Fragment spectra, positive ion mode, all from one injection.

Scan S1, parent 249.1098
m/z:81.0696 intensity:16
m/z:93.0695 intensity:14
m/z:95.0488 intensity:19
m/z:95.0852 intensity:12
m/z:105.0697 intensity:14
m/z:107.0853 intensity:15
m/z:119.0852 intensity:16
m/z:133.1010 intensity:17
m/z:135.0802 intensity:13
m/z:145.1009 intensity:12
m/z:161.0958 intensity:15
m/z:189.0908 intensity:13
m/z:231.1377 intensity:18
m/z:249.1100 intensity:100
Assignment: Likely formula C12H18O4 ([M+Na]+, ion C12H18NaO4+). A better scan would help confirm this. Elutes at 6.4 min.

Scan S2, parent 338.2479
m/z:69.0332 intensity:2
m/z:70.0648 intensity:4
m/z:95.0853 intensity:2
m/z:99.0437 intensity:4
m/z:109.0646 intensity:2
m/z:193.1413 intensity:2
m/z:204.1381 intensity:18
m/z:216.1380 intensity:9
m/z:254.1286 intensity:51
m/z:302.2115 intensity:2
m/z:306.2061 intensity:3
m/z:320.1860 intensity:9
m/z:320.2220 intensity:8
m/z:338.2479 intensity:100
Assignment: Small ions: 99.0437 C5H7O2+, 70.0648 C4H8N+. Elutes at 6.4 min.

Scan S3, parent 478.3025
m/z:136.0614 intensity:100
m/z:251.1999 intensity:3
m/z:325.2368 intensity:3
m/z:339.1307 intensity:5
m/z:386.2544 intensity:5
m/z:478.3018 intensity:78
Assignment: Assigned ions: 386.2544 C21H32N5O2+, 136.0614 C5H6N5+. Likely formula C24H39N5O5 ([M+H]+, ion C24H40N5O5+). Likely class: Imidazopyrimidines. Elutes at 6.4 min.
Ranked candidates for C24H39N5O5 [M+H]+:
- 10% O=C(CCCCCCCCCCCCCCC(=O)OCC(O)CO)Nc1ncnc2nc[nH]c12 (in silico)
- 90% not listed

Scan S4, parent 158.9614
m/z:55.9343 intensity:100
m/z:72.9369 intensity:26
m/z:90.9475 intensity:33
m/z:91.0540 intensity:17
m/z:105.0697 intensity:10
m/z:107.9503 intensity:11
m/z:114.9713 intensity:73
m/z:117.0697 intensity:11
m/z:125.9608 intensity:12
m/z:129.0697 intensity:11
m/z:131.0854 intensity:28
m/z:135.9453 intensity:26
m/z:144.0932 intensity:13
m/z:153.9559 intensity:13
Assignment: Likely inorganic or metal-containing ion. Elutes at 6.5 min.

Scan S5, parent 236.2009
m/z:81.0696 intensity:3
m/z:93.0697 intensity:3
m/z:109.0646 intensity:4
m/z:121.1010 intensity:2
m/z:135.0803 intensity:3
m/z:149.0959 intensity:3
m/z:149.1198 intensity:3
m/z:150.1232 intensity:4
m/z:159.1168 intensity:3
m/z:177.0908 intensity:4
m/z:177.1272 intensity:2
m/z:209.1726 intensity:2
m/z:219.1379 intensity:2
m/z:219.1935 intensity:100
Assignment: Best ion formula, uncertain: C15H26NO+. Some main peaks are unassigned, so the spectrum may be mixed. Elutes at 6.5 min.

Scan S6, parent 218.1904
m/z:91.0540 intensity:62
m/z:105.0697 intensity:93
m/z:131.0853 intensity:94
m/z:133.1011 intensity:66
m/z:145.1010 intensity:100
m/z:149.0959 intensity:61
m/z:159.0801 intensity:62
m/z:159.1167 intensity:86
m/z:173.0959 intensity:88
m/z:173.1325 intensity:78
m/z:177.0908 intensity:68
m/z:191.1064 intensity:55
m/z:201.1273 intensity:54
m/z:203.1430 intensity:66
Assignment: Best ion formula, uncertain: C15H24N+. Some main peaks are unassigned, so the spectrum may be mixed. Elutes at 6.5 min.

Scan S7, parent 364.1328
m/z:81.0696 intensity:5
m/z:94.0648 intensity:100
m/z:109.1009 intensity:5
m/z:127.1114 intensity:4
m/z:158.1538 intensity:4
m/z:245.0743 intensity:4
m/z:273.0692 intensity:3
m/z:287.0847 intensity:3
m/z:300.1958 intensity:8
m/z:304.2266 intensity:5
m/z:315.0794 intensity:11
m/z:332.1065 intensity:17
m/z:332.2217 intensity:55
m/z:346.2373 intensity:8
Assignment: Losses from the precursor: CH4O to 332.1065. Small ions: 94.0648 C6H8N+. Elutes at 6.5 min.

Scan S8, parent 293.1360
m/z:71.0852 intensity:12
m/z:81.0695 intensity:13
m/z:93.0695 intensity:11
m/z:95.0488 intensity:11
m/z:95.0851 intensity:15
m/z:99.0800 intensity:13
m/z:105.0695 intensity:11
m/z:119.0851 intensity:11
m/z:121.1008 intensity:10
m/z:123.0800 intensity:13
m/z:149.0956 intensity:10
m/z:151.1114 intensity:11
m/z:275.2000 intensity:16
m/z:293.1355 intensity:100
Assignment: Likely formula C14H22O5 ([M+Na]+, ion C14H22NaO5+). Elutes at 6.5 min.

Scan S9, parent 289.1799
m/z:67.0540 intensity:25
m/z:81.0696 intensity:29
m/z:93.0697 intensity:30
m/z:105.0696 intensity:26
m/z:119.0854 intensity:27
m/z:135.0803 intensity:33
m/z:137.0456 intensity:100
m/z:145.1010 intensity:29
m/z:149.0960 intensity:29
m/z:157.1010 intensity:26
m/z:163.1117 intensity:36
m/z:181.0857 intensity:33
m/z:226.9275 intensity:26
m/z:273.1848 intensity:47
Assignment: Peaks explained: 181.0857 C10H13O3+, 163.1117 C11H15O+, 149.0960 C10H13O+, 135.0803 C9H11O+, 93.0697 C7H9+, 81.0696 C6H9+. Best ion formula, uncertain: C18H25O3+. Elutes at 6.5 min.

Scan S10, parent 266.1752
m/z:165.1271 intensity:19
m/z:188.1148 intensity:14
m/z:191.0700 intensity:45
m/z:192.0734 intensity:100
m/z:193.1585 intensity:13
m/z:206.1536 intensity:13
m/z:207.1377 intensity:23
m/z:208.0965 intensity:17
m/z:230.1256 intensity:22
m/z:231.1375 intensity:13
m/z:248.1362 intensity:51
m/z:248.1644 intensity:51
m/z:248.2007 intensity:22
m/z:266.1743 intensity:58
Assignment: Main product ions: 248.1644 C15H22NO2+, 208.0965 C11H14NO3+, 207.1377 C13H19O2+, 165.1271 C11H17O+. Likely formula C15H23NO3 ([M+H]+, ion C15H24NO3+). Elutes at 6.6 min.

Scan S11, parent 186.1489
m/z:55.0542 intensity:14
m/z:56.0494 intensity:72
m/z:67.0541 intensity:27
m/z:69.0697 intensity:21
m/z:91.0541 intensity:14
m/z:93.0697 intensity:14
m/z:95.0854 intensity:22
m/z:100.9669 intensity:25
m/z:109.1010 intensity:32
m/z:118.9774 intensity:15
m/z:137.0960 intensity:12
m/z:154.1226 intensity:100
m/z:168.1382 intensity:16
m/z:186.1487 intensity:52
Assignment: Best ion formula, uncertain: C10H20NO2+. A better scan would help confirm this. Elutes at 6.6 min.

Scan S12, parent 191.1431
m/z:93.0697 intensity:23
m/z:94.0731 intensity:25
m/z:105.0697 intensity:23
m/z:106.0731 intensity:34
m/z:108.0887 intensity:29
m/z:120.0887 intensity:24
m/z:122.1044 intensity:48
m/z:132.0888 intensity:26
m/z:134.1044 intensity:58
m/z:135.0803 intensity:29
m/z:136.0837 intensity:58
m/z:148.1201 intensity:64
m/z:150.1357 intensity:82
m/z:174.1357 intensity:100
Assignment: Ion formula C13H19O+; adduct and structure open. A better scan would help confirm this. Some main peaks are unassigned, so the spectrum may be mixed. Elutes at 6.6 min.

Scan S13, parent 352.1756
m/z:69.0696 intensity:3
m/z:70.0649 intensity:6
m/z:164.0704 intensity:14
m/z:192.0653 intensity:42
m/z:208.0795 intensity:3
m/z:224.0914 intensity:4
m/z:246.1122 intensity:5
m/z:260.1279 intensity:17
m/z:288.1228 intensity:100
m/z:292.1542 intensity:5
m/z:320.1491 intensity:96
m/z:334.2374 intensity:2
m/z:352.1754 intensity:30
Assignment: Assigned ions: 320.1491 C17H22NO5+, 288.1228 C16H18NO4+. Likely formula C18H25NO6 ([M+H]+, ion C18H26NO6+). Elutes at 6.6 min.

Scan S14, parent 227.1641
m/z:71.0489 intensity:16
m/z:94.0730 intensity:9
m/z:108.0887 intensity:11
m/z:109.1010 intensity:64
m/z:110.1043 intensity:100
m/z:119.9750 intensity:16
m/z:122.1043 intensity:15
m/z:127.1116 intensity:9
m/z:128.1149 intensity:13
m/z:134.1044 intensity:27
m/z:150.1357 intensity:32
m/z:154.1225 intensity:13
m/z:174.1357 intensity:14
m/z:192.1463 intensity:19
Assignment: Main product ions: 127.1116 C8H15O+, 109.1010 C8H13+, 71.0489 C4H7O+. Best ion formula, uncertain: C13H23O3+. Some main peaks are unassigned, so the spectrum may be mixed. Elutes at 6.6 min.

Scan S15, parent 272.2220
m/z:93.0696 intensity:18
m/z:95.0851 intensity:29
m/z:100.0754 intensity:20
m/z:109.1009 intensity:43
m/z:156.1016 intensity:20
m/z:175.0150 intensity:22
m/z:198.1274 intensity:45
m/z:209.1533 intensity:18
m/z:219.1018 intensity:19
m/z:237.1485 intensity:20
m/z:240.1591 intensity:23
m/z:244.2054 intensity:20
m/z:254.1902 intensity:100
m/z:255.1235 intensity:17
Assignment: Fragments: 156.1016 C8H14NO2+, 109.1009 C8H13+, 100.0754 C5H10NO+, 95.0851 C7H11+. Best ion formula, uncertain: C15H30NO3+. Elutes at 6.6 min.

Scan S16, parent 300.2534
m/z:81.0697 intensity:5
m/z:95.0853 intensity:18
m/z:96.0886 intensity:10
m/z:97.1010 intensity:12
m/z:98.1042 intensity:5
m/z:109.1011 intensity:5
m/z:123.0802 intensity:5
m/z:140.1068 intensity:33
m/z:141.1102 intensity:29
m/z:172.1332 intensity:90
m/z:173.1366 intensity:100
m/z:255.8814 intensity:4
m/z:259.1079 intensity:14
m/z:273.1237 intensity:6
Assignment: Ion formula C17H34NO3+; adduct and structure open. A better scan would help confirm this. Elutes at 6.7 min.

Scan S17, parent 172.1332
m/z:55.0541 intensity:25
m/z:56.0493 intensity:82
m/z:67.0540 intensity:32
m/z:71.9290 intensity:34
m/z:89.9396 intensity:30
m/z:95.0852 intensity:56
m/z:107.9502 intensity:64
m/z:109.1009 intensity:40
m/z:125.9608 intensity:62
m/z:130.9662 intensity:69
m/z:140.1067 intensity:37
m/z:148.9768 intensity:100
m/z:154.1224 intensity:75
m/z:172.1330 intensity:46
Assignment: Ion formula C9H18NO2+; adduct and structure open. Elutes at 6.7 min.

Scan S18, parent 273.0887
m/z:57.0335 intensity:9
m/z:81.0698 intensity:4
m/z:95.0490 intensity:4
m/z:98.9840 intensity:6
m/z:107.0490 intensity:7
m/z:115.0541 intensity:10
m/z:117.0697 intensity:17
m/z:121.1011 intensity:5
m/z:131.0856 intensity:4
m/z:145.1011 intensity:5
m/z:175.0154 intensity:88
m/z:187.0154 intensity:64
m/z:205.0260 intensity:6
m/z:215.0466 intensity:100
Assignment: Peaks explained: 215.0466 C9H12O4P+, 187.0154 C7H8O4P+, 175.0154 C6H8O4P+, 117.0697 C9H9+, 115.0541 C9H7+, 57.0335 C3H5O+. Best ion formula, uncertain: C12H18O5P+. Elutes at 6.7 min.

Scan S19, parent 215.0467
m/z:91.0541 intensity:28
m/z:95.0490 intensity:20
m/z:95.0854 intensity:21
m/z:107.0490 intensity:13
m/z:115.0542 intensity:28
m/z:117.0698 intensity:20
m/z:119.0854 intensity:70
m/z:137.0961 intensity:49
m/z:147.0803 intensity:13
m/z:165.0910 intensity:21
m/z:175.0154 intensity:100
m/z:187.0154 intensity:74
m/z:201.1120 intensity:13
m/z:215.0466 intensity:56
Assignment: Likely formula C9H11O4P ([M+H]+, ion C9H12O4P+). A better scan would help confirm this. Elutes at 6.7 min.

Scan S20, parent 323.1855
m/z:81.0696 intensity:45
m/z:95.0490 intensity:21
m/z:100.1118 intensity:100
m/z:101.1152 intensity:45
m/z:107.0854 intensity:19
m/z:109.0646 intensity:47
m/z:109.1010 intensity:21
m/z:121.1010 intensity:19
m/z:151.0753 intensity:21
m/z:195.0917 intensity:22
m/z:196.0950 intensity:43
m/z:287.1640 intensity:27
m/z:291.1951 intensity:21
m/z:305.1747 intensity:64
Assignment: Losses from the precursor: H2O to 305.1747, 2 H2O to 287.1640. Small ions: 151.0753 C9H11O2+, 121.1010 C9H13+, 109.1010 C8H13+, 109.0646 C7H9O+, 107.0854 C8H11+, 100.1118 C6H14N+, 95.0490 C6H7O+, 81.0696 C6H9+. Elutes at 6.8 min.

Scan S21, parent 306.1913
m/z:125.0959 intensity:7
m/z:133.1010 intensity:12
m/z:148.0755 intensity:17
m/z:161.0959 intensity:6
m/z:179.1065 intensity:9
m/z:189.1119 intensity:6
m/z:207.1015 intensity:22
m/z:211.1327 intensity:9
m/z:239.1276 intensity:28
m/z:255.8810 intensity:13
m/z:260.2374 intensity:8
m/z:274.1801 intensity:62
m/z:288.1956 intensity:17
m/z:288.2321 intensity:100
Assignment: Best ion formula, uncertain: C14H28NO6+. Another ion of the same compound would help confirm this. Elutes at 6.8 min.

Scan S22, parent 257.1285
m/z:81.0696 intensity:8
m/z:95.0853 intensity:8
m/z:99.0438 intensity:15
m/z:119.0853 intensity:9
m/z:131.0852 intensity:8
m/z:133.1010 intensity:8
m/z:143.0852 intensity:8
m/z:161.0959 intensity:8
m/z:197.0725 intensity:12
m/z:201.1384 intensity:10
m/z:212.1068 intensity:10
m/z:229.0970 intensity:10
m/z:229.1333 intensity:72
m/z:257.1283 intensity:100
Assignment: Best ion formula, uncertain: C15H17N2O2+. Elutes at 6.8 min.

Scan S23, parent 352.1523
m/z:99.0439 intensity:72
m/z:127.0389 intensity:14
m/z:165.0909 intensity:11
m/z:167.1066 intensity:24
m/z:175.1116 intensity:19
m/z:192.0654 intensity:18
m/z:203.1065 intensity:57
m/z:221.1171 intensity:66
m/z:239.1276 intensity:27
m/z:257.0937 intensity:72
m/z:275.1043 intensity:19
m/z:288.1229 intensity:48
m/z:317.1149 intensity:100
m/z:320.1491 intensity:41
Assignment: Peaks explained: 317.1149 C15H22ClO5+, 257.0937 C13H18ClO3+, 99.0439 C5H7O2+. Best ion formula, uncertain: C15H27ClNO6+. Elutes at 6.8 min.

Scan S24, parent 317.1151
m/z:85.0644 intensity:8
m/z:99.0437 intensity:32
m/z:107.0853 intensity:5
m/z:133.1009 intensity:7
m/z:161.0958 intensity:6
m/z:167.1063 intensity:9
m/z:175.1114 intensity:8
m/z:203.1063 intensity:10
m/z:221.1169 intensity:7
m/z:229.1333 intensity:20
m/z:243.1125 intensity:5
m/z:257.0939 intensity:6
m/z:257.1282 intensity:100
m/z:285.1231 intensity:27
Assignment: Small ions: 167.1063 C10H15O2+, 133.1009 C10H13+, 99.0437 C5H7O2+, 85.0644 C5H9O+. Elutes at 6.8 min.

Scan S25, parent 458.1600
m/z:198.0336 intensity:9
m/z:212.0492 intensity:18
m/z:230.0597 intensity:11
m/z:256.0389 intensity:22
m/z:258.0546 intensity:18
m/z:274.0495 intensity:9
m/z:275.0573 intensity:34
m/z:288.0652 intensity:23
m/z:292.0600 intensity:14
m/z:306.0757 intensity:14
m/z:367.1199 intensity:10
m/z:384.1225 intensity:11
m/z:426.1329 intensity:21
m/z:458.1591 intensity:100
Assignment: Formula candidates: C27H24NO6+ 0.88. Top candidate: [M+H]+ of C27H23NO6. Losses from the precursor: CH4O to 426.1329. Elutes at 6.9 min.

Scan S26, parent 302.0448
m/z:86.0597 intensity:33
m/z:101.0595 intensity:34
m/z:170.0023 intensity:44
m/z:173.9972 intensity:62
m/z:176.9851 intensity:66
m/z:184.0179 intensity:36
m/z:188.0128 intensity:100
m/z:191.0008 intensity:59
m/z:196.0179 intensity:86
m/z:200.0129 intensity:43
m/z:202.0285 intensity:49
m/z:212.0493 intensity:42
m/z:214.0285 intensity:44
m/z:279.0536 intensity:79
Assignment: Losses from the precursor: C5H8O4 to 170.0023. Small ions: 101.0595 C5H9O2+, 86.0597 C4H8NO+. Elutes at 6.9 min.

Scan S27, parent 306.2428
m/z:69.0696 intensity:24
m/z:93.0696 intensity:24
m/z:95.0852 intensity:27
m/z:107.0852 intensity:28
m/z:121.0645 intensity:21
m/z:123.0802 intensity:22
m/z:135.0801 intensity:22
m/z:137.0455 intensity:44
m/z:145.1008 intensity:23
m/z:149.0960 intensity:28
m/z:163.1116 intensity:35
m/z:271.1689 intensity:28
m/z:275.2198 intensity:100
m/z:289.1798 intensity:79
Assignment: Ion formula C19H32NO2+; adduct and structure open. A better scan would help confirm this. Elutes at 6.9 min.

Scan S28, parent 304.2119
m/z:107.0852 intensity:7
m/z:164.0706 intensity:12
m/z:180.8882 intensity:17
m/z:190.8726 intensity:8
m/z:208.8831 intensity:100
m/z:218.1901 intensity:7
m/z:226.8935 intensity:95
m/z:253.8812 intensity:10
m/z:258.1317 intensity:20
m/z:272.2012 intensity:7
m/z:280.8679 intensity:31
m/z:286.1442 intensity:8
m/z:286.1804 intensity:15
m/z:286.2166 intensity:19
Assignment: Not annotated. Elutes at 7.0 min.

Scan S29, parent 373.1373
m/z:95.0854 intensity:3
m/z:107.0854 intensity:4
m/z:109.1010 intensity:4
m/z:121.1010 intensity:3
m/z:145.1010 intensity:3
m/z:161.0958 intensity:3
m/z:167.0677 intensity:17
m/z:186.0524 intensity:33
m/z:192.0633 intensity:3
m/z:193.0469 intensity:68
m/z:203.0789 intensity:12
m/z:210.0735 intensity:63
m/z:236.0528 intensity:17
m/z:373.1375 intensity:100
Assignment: Formula candidates: C17H22N2NaO6+ 0.16. Small ions: 109.1010 C8H13+, 107.0854 C8H11+, 95.0854 C7H11+. Elutes at 7.0 min.

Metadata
Mass spectrometer: Orbitrap Fusion Lumos
Sample: material: algal extract; method: positive mode, MS2, Orbitrap Fusion Lumos
Data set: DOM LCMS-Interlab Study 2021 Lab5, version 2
